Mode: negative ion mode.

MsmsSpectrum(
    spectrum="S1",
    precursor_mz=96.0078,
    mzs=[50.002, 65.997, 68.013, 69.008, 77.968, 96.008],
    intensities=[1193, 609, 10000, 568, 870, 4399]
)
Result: Neutral losses: CO to 68.013, CH2O2 to 50.002. It comes off at 1445 s. Collision energy 35.

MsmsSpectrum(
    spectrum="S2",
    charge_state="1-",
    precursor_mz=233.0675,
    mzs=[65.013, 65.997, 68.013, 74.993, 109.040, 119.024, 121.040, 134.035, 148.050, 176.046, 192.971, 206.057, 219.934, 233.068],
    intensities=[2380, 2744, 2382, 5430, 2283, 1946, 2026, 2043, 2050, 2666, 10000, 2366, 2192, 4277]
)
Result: Tentative composition C10H9N4O3-. A better scan would help confirm this. It comes off at 1443 s. Collision energy 35.

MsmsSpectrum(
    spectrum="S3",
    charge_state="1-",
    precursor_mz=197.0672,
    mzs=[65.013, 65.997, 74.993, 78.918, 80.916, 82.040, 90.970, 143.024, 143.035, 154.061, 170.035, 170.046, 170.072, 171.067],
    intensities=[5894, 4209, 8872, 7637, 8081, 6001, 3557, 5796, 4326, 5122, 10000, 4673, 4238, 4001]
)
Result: Neutral losses: HNCO to 154.061, 3 H2O to 143.035. It comes off at 1445 s. Collision energy 35.

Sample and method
Instrument: Q Exactive
Preparation in this study: Particulate cells on PVDF filters extracted by mechanical and chemical disruption; ZIC-pHILIC column, polarity switching, Q Exactive HF-X Orbitrap, DDA, 60,000 resolution, m/z 60-900.
Sample metadata: material: marine particulate matter on filter; method: HILIC negative mode DDA; treatment: 13C7,15N-labelled homarine; latitude and longitude as deposited: 48.15 N, 123.01 W; time: 0 hours; setting: Puget Sound seawater, 8 m depth, summer; dose: 90 nM
Study: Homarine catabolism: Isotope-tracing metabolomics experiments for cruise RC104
